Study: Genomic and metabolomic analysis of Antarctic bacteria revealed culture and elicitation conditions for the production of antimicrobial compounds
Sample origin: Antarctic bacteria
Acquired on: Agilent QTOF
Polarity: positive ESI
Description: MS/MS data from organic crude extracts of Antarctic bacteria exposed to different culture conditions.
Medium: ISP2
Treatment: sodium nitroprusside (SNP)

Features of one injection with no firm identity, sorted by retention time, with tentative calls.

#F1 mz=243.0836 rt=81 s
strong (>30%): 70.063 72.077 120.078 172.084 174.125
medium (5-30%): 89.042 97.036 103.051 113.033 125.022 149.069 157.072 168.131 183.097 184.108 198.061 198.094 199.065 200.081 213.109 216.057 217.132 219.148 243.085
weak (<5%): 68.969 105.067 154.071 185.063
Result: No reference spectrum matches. Formula: undetermined. Losses from the precursor: CH3NO to 198.061. By mass alone: 113.033 C4H5N2O2+.

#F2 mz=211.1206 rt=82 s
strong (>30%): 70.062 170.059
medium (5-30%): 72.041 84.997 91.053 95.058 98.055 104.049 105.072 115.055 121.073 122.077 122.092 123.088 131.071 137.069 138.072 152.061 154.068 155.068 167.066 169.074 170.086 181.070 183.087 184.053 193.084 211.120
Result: The ion is C14H15N2+. This scan alone may not settle the call. Much of the strong signal is not assigned to this ion.

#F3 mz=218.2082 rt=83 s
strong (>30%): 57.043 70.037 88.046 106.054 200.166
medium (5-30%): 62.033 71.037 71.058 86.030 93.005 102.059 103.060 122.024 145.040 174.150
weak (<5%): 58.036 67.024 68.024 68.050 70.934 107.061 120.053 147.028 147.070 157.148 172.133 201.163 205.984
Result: Best ion formula, uncertain: C12H28NO2+. This scan alone may not settle the call. Much of the strong signal is not assigned to this ion.

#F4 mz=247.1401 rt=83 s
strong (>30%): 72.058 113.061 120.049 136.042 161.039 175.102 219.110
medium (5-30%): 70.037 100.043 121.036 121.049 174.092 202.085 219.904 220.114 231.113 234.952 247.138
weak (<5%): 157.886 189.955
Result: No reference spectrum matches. Formula: undetermined. Losses from the precursor: C2H4 to 219.110. By mass alone: 113.061 C6H9O2+.

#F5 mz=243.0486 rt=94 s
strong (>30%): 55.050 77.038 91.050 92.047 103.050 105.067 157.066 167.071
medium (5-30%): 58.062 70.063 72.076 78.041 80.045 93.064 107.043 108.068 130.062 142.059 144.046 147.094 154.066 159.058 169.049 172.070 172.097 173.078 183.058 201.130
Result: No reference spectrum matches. Formula: undetermined. Losses from the precursor: C2H2O3 to 169.049.

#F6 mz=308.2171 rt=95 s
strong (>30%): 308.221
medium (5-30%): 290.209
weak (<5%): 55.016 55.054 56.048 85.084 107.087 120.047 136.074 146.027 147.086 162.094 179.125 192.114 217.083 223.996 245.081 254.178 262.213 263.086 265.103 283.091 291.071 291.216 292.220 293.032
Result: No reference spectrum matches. Formula: undetermined. Losses from the precursor: H2O to 290.209. By mass alone: 55.054 C4H7+.

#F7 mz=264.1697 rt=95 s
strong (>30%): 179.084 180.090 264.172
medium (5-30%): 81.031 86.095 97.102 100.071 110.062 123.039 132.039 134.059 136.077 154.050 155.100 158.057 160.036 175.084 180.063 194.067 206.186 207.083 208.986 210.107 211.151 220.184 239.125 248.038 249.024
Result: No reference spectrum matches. Formula: undetermined. By mass alone: 97.102 C7H13+, 86.095 C5H12N+.

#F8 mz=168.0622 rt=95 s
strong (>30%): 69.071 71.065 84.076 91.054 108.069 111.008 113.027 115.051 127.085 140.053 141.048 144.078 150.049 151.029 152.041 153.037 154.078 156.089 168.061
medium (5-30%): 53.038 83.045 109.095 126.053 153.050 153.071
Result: Best ion formula, uncertain: C6H11NNaO3+. This scan alone may not settle the call. Much of the strong signal is not assigned to this ion.

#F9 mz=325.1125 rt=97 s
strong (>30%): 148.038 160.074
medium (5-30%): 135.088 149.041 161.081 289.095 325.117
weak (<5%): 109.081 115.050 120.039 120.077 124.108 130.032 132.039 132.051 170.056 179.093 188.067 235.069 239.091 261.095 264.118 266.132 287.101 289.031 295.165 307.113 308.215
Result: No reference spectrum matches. Ranked ion formulas (unconfirmed): C13H17N4O6+, score 0.24.

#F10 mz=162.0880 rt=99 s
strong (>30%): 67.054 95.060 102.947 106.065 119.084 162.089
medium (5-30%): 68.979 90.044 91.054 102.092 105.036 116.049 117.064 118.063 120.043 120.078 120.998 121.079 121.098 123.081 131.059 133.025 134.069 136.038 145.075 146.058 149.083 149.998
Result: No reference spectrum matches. Formula: undetermined. Losses from the precursor: C2H2O to 120.078.

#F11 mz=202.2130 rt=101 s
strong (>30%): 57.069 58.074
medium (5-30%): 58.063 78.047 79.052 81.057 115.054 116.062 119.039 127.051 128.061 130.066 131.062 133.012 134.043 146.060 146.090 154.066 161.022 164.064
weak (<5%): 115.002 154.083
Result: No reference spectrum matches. Formula: undetermined.

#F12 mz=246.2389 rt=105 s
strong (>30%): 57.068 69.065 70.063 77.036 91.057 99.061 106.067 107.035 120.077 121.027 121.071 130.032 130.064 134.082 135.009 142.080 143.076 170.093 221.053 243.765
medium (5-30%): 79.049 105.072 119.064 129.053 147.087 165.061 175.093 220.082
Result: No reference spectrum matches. Formula: undetermined.

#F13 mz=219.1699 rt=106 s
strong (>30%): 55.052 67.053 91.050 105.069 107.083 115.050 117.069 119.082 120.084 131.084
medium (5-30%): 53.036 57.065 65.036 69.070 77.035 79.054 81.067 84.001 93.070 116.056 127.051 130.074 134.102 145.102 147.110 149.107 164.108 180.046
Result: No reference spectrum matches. Formula: undetermined. By mass alone: 69.070 C5H9+, 55.052 C4H7+.

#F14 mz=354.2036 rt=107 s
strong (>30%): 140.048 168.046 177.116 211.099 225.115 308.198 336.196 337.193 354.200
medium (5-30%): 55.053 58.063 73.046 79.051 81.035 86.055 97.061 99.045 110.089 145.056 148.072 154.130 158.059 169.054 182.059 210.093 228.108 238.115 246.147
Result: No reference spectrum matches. Formula: undetermined. Losses from the precursor: H2O to 336.196, CH2O2 to 308.198. By mass alone: 99.045 C5H7O2+, 55.053 C4H7+.

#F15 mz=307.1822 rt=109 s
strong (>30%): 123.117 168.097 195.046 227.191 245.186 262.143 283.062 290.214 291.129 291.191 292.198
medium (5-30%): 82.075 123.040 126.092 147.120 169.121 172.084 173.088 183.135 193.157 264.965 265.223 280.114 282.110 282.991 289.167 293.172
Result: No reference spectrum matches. Formula: undetermined. By mass alone: 126.092 C7H12NO+, 123.117 C9H15+.

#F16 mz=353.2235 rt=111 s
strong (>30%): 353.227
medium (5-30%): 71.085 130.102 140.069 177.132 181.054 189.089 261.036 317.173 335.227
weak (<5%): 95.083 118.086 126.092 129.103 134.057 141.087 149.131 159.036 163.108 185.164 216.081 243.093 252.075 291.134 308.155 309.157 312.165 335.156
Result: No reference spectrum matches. Formula: undetermined. By mass alone: 129.103 C6H13N2O+, 118.086 C5H12NO2+, 71.085 C5H11+.

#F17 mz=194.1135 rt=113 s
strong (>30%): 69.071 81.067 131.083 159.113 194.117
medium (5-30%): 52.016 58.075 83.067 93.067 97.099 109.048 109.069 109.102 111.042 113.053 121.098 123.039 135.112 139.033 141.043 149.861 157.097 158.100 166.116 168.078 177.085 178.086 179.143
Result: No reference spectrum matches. Formula: undetermined. By mass alone: 97.099 C7H13+.

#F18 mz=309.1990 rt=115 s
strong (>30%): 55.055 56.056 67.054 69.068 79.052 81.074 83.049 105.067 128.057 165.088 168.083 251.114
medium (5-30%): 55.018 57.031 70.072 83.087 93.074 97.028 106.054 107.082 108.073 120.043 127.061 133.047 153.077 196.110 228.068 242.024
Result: Best ion formula, uncertain: C16H26N3O3+. The selected precursor is its M+1 isotope peak.

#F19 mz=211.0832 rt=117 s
strong (>30%): 115.054 [C9H7+ (loss of C4H4N2O)] 140.050 [C10H6N+ (loss of C3H5NO)] 167.060 [C11H7N2+ (loss of C2H4O)] 169.076 [C11H9N2+ (loss of C2H2O)]
medium (5-30%): 91.052 116.055 141.054 142.062 166.065 [C12H8N+ (loss of CH3NO)] 168.070 170.080 192.068 193.074 [C13H9N2+ (loss of H2O)]
weak (<5%): 58.063 70.064 88.032 102.030 113.038 [C9H5+ (loss of C4H6N2O)] 117.054 128.880 129.059 139.053 [C11H7+ (loss of C2H4N2O)] 164.044 171.087 176.048 186.055 194.072 211.082
Result: Likely formula C13H10N2O ([M+H]+, ion C13H11N2O+).
